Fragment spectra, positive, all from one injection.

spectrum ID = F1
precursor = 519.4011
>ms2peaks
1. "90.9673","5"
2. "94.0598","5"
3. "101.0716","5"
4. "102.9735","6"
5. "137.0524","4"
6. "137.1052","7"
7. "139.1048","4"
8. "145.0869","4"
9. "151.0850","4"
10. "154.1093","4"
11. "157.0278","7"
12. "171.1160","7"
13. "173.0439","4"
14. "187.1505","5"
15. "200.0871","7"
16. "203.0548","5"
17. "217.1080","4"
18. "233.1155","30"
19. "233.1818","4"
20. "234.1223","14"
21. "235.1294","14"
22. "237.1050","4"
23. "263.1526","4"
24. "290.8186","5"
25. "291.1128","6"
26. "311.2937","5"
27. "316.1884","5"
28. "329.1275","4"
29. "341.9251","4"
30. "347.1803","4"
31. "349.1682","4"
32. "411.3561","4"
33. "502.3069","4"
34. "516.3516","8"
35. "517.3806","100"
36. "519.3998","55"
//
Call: Fragments with one fitting formula: 171.1160 C13H15+, 101.0716 C4H9N2O+. Elutes at 8.6 min.

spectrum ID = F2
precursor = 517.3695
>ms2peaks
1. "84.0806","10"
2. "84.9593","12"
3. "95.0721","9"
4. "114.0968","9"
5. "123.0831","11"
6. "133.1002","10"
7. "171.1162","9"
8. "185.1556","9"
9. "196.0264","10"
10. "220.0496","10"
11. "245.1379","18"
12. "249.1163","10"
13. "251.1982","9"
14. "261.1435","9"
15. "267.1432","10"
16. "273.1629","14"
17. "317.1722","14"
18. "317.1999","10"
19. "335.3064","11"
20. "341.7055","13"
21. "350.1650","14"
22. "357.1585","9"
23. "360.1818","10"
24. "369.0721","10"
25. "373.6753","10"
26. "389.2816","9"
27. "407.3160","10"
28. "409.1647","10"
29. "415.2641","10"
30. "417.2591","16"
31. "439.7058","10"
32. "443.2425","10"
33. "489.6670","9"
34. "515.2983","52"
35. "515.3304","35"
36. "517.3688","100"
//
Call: Fragments with one fitting formula: 171.1162 C13H15+, 84.0806 C5H10N+. Elutes at 5.2 min.

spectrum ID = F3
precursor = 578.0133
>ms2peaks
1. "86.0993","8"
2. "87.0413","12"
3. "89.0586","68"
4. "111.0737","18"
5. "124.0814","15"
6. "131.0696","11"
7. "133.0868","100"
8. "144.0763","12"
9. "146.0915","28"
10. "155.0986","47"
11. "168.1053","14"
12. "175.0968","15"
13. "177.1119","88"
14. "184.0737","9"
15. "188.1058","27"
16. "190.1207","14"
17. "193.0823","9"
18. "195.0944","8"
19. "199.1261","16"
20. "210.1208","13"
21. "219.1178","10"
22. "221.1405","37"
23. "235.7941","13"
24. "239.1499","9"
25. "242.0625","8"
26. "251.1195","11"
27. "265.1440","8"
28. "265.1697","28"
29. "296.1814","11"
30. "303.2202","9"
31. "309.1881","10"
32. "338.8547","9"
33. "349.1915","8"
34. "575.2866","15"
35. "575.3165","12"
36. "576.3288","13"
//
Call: Fragments with one fitting formula: 146.0915 C5H12N3O2+, 144.0763 C5H10N3O2+. Elutes at 3.8 min.

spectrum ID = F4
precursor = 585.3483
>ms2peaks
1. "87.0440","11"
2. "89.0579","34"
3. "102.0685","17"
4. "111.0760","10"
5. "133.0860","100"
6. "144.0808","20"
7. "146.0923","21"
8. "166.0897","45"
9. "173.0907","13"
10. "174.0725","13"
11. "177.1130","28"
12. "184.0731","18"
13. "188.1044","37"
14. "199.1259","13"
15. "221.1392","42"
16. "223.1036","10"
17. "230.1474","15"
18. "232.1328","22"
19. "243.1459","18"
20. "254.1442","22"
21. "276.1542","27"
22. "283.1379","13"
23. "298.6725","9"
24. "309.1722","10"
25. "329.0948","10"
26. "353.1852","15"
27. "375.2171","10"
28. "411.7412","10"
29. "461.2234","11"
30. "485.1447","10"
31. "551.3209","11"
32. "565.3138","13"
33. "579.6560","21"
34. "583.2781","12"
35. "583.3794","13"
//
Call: Tentative composition C27H53O13+. A better scan would help confirm this. Elutes at 3.8 min.

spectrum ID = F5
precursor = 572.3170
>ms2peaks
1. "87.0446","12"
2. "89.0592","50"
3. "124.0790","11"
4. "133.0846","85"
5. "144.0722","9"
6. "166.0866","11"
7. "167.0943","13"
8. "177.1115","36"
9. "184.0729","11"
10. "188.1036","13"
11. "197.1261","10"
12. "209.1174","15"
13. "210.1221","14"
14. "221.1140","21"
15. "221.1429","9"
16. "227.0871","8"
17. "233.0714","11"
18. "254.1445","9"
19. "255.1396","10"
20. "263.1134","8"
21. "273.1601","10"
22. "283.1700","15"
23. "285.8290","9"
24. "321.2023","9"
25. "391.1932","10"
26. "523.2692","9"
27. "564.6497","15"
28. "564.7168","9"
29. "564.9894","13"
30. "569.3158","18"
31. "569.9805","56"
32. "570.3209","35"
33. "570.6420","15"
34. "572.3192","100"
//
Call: Fragments with one fitting formula: 166.0866 C9H12NO2+, 89.0592 C4H9O2+, 87.0446 C4H7O2+. Elutes at 3.7 min.

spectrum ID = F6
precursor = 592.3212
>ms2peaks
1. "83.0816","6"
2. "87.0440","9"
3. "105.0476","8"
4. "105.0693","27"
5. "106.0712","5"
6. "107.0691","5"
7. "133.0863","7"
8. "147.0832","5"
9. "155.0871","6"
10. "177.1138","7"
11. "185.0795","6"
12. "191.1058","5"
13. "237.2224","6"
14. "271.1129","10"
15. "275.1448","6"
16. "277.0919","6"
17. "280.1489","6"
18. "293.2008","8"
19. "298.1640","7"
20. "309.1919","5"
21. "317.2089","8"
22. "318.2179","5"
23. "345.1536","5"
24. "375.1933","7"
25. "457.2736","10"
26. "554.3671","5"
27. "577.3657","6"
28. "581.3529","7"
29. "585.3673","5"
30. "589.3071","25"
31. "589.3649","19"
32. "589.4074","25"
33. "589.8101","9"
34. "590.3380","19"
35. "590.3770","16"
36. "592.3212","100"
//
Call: Fragments with one fitting formula: 133.0863 C6H13O3+, 105.0693 C8H9+, 87.0440 C4H7O2+. Elutes at 6.0 min.

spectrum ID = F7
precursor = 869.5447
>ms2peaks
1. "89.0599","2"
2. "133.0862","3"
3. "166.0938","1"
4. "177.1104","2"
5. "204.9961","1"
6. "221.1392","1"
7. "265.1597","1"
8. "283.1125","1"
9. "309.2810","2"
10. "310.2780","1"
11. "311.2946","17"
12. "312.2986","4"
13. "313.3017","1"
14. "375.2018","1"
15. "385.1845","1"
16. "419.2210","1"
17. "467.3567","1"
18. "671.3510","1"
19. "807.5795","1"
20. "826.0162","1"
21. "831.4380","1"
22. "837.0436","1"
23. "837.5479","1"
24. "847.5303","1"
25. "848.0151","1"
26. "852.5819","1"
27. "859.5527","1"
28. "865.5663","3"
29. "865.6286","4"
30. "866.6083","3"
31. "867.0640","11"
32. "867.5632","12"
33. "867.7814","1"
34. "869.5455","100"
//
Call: Fragments with one fitting formula: 133.0862 C6H13O3+, 89.0599 C4H9O2+. Elutes at 7.5 min.
